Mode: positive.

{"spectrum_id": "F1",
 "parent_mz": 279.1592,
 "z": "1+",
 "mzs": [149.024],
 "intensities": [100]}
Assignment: C16H23O4+; most likely C16H22O4 as [M+H]+. No structure assigned. Class: Benzene and substituted derivatives. Eluted at 22.0 min.
Peaks: 149.024 = C8H5O3+
Candidates for C16H22O4 [M+H]+, with the chance of each: 0.27 Dibutyl phthalate, CCCCOC(=O)c1ccccc1C(=O)OCCCC | 0.07 Diisobutyl phthalate, CC(C)COC(=O)c1ccccc1C(=O)OCC(C)C | 0.07 Octyl hydrogen phthalate, CCCCCCCCOC(=O)c1ccccc1C(=O)O | 0.59 something else

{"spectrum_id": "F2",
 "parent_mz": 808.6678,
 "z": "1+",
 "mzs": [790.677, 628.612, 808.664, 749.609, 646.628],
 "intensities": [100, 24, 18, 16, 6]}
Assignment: Ion formula probably C48H90NO8+. Some main peaks are unassigned, so the spectrum may be mixed. Eluted at 22.4 min.

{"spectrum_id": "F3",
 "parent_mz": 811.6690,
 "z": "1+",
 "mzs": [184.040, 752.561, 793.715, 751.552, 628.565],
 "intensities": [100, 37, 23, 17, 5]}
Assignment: C47H92N2O6P+; most likely C47H91N2O6P as [M+H]+. No structure assigned. Class: Sphingolipids. This scan alone may not settle the call. Eluted at 22.0 min.
Peaks: 184.040 = C11H6NO2+

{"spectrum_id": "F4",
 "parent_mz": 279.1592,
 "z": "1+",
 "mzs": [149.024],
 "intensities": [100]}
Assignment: C16H23O4+; most likely C16H22O4 as [M+H]+. No structure assigned. Class: Benzene and substituted derivatives. Eluted at 22.7 min.
Peaks: 149.024 = C8H5O3+
Candidates for C16H22O4 [M+H]+, with the chance of each: 0.27 Dibutyl phthalate, CCCCOC(=O)c1ccccc1C(=O)OCCCC | 0.06 Diisobutyl phthalate, CC(C)COC(=O)c1ccccc1C(=O)OCC(C)C | 0.06 Octyl hydrogen phthalate, CCCCCCCCOC(=O)c1ccccc1C(=O)O | 0.61 something else

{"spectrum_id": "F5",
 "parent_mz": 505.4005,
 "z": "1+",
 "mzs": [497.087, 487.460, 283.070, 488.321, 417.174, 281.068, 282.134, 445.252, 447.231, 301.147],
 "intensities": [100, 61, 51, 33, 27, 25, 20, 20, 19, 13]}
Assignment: Ion formula probably C30H53N2O4+. This scan alone may not settle the call. Eluted at 22.3 min.

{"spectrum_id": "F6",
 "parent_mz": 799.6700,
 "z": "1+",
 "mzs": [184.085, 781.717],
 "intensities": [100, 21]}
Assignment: Tentatively the lipid SM 41:2;O2 (C46H92N2O6P, [M]+). This scan alone may not settle the call. Eluted at 22.5 min.

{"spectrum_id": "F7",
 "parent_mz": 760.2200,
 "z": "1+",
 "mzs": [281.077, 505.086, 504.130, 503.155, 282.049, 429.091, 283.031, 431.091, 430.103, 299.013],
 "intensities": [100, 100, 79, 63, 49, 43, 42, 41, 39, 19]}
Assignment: Likely siloxane background ion. This scan alone may not settle the call. Eluted at 22.6 min.

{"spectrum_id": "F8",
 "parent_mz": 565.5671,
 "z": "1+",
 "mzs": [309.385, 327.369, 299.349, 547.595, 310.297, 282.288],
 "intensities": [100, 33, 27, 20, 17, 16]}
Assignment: Ion formula probably C36H73N2O2+. This scan alone may not settle the call. Some main peaks are unassigned, so the spectrum may be mixed. Eluted at 22.7 min.

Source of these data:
Instrument: LTQ Velos ETD
Run type: pooled QC
Method: LC-MS/MS lipidomics, positive mode
Project: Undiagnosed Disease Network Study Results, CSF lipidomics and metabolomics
